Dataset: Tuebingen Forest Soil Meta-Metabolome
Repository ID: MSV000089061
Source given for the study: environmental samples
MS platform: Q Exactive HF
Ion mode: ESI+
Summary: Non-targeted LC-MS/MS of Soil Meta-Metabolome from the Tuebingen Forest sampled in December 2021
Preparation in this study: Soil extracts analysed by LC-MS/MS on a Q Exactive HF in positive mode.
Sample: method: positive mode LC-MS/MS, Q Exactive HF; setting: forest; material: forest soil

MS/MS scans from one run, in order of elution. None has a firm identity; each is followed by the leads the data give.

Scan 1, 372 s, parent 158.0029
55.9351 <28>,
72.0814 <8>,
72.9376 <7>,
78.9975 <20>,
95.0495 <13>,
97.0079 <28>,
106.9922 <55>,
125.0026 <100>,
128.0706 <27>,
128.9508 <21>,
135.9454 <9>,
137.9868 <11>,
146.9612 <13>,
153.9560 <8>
No formula scored well. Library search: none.

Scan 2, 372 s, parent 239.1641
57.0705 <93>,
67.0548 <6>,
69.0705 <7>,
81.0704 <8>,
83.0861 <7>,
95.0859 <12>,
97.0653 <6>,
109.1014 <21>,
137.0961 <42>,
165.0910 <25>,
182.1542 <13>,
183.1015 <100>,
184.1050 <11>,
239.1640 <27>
Likely formula C14H22O3 ([M+H]+, ion C14H23O3+). Estimated probability 0.83.
Peaks: 57.0705 = C4H9+; 67.0548 = C5H7+; 69.0705 = C5H9+; 81.0704 = C6H9+; 83.0861 = C6H11+; 95.0859 = C7H11+; 97.0653 = C6H9O+; 109.1014 = C8H13+; 137.0961 = C9H13O+; 165.0910 = C10H13O2+ (C4H10O lost); 183.1015 = C10H15O3+ (C4H8 lost); 239.1640 = C14H23O3+ precursor

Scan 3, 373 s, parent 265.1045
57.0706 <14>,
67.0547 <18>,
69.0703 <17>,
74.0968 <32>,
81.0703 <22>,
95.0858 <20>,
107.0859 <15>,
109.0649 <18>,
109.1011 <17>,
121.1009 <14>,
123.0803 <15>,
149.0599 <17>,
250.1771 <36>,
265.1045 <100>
Tentative composition C12H18NaO5+. This ion alone may not settle the call. Estimated probability 0.81.
Peaks: 57.0706 = C4H9+; 67.0547 = C5H7+; 69.0703 = C5H9+; 81.0703 = C6H9+; 95.0858 = C7H11+; 107.0859 = C8H11+; 109.0649 = C7H9O+; 109.1011 = C8H13+; 121.1009 = C9H13+; 123.0803 = C8H11O+; 149.0599 = C9H9O2+; 265.1045 = C12H18NaO5+ precursor

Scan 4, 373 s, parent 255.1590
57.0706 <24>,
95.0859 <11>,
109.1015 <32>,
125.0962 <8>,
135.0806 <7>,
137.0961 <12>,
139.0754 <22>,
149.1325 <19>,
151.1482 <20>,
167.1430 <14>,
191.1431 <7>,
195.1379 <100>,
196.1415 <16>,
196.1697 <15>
Likely formula C14H22O4 ([M+H]+, ion C14H23O4+). Estimated probability 0.89.
Peaks: 57.0706 = C4H9+; 95.0859 = C7H11+; 109.1015 = C8H13+; 125.0962 = C8H13O+; 135.0806 = C9H11O+; 137.0961 = C9H13O+; 139.0754 = C8H11O2+; 149.1325 = C11H17+; 151.1482 = C11H19+; 167.1430 = C11H19O+ (C3H4O3 lost); 191.1431 = C13H19O+ (CH2O2 + H2O lost); 195.1379 = C12H19O2+ (C2H4O2 lost)

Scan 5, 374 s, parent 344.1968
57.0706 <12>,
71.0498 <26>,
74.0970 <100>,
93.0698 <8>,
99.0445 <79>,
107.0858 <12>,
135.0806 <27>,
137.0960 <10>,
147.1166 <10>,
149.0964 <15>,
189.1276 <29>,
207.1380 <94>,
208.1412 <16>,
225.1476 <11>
Tentative composition C19H26N3O3+. Estimated probability 0.54.
Peaks: 57.0706 = C4H9+; 71.0498 = C4H7O+; 74.0970 = C4H12N+; 93.0698 = C7H9+; 99.0445 = C5H7O2+; 107.0858 = C8H11+; 135.0806 = C9H11O+; 137.0960 = C9H13O+; 147.1166 = C11H15+; 149.0964 = C10H13O+; 189.1276 = C13H17O+; 207.1380 = C13H19O2+; 225.1476 = C11H19N3O2+•

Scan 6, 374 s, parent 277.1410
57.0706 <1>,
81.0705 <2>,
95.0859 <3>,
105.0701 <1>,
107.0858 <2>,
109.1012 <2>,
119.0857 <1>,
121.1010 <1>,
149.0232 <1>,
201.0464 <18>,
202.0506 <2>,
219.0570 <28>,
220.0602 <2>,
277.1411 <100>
The ion is C14H22NaO4+. This ion alone may not settle the call.

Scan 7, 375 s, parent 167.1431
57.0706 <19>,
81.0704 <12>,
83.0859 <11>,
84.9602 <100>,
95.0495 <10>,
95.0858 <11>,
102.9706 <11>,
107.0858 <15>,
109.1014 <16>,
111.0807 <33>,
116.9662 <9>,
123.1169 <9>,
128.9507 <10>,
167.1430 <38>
Likely formula C11H18O ([M+H]+, ion C11H19O+). Estimated probability 0.93.
Peaks: 57.0706 = C4H9+; 81.0704 = C6H9+ (C5H10O lost); 83.0859 = C6H11+ (C5H8O lost); 95.0495 = C6H7O+ (C5H12 lost); 95.0858 = C7H11+ (C4H8O lost); 107.0858 = C8H11+ (C3H8O lost); 109.1014 = C8H13+ (C3H6O lost); 111.0807 = C7H11O+ (C4H8 lost); 123.1169 = C9H15+ (C2H4O lost); 167.1430 = C11H19O+ precursor

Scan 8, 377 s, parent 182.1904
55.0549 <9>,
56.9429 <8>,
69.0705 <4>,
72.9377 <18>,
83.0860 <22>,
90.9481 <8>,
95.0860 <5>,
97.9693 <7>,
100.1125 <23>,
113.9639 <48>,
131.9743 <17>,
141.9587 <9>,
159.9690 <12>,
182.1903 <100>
Tentative composition C12H24N+.

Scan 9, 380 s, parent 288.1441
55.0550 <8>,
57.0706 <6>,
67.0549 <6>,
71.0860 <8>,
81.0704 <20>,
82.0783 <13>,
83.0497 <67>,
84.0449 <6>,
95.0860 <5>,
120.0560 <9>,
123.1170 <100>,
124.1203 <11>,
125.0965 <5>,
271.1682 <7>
Tentative composition C13H22NO6+. Estimated probability 0.51.
Peaks: 55.0550 = C4H7+; 57.0706 = C4H9+; 67.0549 = C5H7+; 71.0860 = C5H11+; 81.0704 = C6H9+; 83.0497 = C5H7O+; 84.0449 = C4H6NO+; 95.0860 = C7H11+; 123.1170 = C9H15+; 125.0965 = C8H13O+

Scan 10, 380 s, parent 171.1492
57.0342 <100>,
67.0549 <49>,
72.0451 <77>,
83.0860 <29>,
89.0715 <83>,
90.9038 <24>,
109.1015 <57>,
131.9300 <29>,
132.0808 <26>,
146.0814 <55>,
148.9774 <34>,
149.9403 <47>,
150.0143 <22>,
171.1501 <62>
Likely formula C9H18N2O ([M+H]+, ion C9H19N2O+). Estimated probability 0.79.
Peaks: 57.0342 = C3H5O+; 67.0549 = C5H7+; 72.0451 = C3H6NO+ (C6H13N lost); 83.0860 = C6H11+ (C3H8N2O lost); 89.0715 = C3H9N2O+ (C6H10 lost); 109.1015 = C8H13+ (CH6N2O lost); 171.1501 = C9H19N2O+ precursor

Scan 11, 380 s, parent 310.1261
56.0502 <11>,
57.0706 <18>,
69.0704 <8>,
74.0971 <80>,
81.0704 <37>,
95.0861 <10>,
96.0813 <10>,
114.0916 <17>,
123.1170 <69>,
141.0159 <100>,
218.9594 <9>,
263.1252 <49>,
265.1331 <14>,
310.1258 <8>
Low-mass fragments fit 123.1170 C9H15+, 114.0916 C6H12NO+, 96.0813 C6H10N+, 95.0861 C7H11+, 81.0704 C6H9+, 74.0971 C4H12N+, 69.0704 C5H9+. Candidate ion formulas, none certain: C13H21NNaO6+ (score 0.09, explains 66%). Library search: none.

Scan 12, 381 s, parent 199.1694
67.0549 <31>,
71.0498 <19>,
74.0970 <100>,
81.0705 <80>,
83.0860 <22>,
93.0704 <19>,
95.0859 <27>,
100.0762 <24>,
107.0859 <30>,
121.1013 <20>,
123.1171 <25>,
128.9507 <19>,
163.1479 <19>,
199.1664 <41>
Likely formula C12H22O2 ([M+H]+, ion C12H23O2+). Estimated probability 0.86.
Peaks: 67.0549 = C5H7+; 71.0498 = C4H7O+; 81.0705 = C6H9+; 83.0860 = C6H11+; 93.0704 = C7H9+; 95.0859 = C7H11+; 107.0859 = C8H11+ (C4H12O2 lost); 121.1013 = C9H13+ (C3H10O2 lost); 123.1171 = C9H15+ (C3H8O2 lost); 163.1479 = C12H19+ (2 H2O lost)

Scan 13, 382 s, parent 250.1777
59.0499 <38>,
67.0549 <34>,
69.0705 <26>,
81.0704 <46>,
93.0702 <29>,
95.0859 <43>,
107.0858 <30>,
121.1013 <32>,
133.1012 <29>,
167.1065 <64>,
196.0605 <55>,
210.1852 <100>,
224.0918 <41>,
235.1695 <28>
Tentatively 13-aminotridec-8-enoic acid, NCCCCC=CCCCCCCC(=O)O or a related isomer (C13H25NO2, [M+Na]+). Class: Fatty Acyls. This ion alone may not settle the call. Estimated probability 0.60.
Peaks: 59.0499 = C3H7O+; 67.0549 = C5H7+; 69.0705 = C5H9+; 81.0704 = C6H9+; 93.0702 = C7H9+; 95.0859 = C7H11+; 107.0858 = C8H11+; 121.1013 = C9H13+; 133.1012 = C10H13+; 167.1065 = C10H15O2+ (C3H10NNa lost); 210.1852 = C13H24NO+ (HNaO lost)

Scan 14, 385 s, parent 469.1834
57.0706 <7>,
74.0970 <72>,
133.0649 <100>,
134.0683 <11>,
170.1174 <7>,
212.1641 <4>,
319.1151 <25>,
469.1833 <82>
The ion is C24H30NaO8+. This ion alone may not settle the call.

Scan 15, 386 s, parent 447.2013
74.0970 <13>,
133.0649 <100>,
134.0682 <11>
Likely formula C24H30O8 ([M+H]+, ion C24H31O8+). Class: Benzene and substituted derivatives. Estimated probability 0.87.
Peaks: 133.0649 = C9H9O+

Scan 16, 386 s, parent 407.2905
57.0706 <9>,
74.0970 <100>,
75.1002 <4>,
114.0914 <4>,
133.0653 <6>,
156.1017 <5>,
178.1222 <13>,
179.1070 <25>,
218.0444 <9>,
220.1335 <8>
Tentative composition C23H39N2O4+. This ion alone may not settle the call. Estimated probability 0.74.
Peaks: 57.0706 = C4H9+; 74.0970 = C4H12N+; 114.0914 = C6H12NO+; 133.0653 = C9H9O+; 156.1017 = C8H14NO2+; 178.1222 = C11H16NO+; 179.1070 = C11H15O2+; 220.1335 = C13H18NO2+

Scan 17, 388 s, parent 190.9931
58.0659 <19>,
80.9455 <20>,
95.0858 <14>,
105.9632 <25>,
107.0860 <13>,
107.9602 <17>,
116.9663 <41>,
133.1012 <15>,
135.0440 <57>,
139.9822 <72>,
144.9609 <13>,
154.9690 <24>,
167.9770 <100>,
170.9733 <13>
Likely inorganic or metal-containing ion. Estimated probability 0.80.

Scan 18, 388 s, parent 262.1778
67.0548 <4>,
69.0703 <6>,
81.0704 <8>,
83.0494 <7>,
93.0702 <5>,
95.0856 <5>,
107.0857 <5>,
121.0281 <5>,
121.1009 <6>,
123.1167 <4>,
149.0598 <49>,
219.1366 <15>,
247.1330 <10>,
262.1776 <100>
The ion is C14H25NNaO2+. This ion alone may not settle the call.

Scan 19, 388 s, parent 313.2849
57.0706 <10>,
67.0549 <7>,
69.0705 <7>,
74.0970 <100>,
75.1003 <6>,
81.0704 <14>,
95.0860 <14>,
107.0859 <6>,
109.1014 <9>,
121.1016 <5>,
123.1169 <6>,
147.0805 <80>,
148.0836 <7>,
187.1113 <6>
Tentative composition C18H37N2O2+. This ion alone may not settle the call. Estimated probability 0.68.
Peaks: 57.0706 = C4H9+; 67.0549 = C5H7+; 69.0705 = C5H9+; 74.0970 = C4H12N+; 81.0704 = C6H9+; 95.0860 = C7H11+; 107.0859 = C8H11+; 109.1014 = C8H13+; 121.1016 = C9H13+; 123.1169 = C9H15+; 147.0805 = C10H11O+

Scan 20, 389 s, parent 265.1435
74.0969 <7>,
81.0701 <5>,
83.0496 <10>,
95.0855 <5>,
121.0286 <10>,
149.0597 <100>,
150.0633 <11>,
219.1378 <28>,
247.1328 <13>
[M+H]+ of C15H20O4; best candidate, uncertain: 5-(4-ethoxyphenyl)-3,3-dimethyl-5-oxopentanoic acid, CCOc1ccc(C(=O)CC(C)(C)CC(=O)O)cc1. Class: Organooxygen compounds. Estimated probability 0.61.
Ranked candidates for C15H20O4 [M+H]+: 5-(4-ethoxyphenyl)-3,3-dimethyl-5-oxopentanoic acid, CCOc1ccc(C(=O)CC(C)(C)CC(=O)O)cc1: 0.61; something else: 0.39
Peaks: 81.0701 = C6H9+; 83.0496 = C5H7O+; 95.0855 = C7H11+; 121.0286 = C7H5O2+; 149.0597 = C9H9O2+; 219.1378 = C14H19O2+ (CH2O2 lost); 247.1328 = C15H19O3+ (H2O lost)

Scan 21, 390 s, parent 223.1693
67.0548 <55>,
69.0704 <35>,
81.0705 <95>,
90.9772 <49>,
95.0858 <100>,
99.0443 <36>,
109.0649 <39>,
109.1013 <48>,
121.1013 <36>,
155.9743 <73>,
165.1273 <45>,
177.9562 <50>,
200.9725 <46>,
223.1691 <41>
Likely formula C14H22O2 ([M+H]+, ion C14H23O2+). Estimated probability 0.84.
Ranked candidates for C14H22O2 [M+H]+: tetradeca-3,11-diene-2,13-dione, CC(=O)C=CCCCCCCC=CC(C)=O: 0.04; prop-2-enyl undeca-2,7-dienoate, C=CCOC(=O)C=CCCCC=CCCC: 0.04; something else: 0.92
Peaks: 67.0548 = C5H7+; 69.0704 = C5H9+; 81.0705 = C6H9+; 95.0858 = C7H11+; 99.0443 = C5H7O2+; 109.0649 = C7H9O+; 109.1013 = C8H13+; 121.1013 = C9H13+; 165.1273 = C11H17O+ (C3H6O lost); 223.1691 = C14H23O2+ precursor

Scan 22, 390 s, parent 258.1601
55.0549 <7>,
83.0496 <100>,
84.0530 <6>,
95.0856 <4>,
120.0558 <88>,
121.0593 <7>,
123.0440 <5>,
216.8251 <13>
Candidate ion formulas, none certain: C15H20N3O+ (score 0.73, explains 58%). Top candidate: [M+H]+ of C15H19N3O. Assuming C15H20N3O+: fragments: 120.0558 C6H6N3+, 95.0856 C7H11+, 83.0496 C5H7O+, 55.0549 C4H7+. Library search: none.

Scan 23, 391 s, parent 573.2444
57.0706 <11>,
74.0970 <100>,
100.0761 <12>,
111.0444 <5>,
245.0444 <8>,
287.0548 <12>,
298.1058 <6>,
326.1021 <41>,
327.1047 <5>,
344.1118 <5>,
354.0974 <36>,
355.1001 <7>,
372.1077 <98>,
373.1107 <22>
Low-mass fragments fit 100.0761 C5H10NO+, 74.0970 C4H12N+. No formula scored well. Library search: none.

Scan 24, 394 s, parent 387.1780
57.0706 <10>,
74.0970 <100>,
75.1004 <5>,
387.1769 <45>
The ion is C20H28NaO6+. This ion alone may not settle the call. Much of the strong signal is not assigned to this ion.

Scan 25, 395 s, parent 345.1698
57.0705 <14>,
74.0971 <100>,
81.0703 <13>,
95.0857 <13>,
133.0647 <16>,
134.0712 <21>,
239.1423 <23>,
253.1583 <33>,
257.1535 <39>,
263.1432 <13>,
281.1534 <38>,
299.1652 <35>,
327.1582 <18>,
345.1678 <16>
Likely formula C20H24O5 ([M+H]+, ion C20H25O5+).

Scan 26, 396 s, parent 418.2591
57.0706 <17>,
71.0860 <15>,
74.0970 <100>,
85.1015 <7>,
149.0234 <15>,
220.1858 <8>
Tentative composition C24H36NO5+. Estimated probability 0.53.
Peaks: 57.0706 = C4H9+; 71.0860 = C5H11+; 74.0970 = C4H12N+; 85.1015 = C6H13+; 149.0234 = C8H5O3+

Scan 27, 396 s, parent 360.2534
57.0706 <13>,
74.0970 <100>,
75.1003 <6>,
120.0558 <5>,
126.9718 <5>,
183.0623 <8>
Tentative composition C22H34NO3+. Estimated probability 0.78.
Peaks: 57.0706 = C4H9+; 74.0970 = C4H12N+

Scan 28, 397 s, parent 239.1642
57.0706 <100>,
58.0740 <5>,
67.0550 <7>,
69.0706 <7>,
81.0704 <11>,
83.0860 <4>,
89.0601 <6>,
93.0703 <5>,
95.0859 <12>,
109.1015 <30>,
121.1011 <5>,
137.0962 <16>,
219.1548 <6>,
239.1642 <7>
Likely formula C14H22O3 ([M+H]+, ion C14H23O3+). Estimated probability 0.89.
Peaks: 57.0706 = C4H9+; 67.0550 = C5H7+; 69.0706 = C5H9+; 81.0704 = C6H9+; 83.0860 = C6H11+; 93.0703 = C7H9+; 95.0859 = C7H11+; 109.1015 = C8H13+; 121.1011 = C9H13+; 137.0962 = C9H13O+; 239.1642 = C14H23O3+ precursor

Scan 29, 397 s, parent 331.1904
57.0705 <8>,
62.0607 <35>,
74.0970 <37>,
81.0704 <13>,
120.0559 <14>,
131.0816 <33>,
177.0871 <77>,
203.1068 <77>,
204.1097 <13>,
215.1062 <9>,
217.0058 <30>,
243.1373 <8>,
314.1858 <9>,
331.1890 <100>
Low-mass fragments fit 131.0816 C5H11N2O2+, 120.0559 C6H6N3+, 81.0704 C6H9+, 74.0970 C4H12N+, 62.0607 C2H8NO+, 57.0705 C4H9+. No formula scored well. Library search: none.
